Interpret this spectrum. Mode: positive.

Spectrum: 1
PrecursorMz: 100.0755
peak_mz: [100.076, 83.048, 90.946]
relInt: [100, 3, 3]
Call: Composition C5H10NO+; not identified further. A better scan would help confirm this. Retention time: 0.6 min.
Peak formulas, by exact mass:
  83.048 C5H7O+ loss of NH3
  100.076 C5H10NO+ precursor
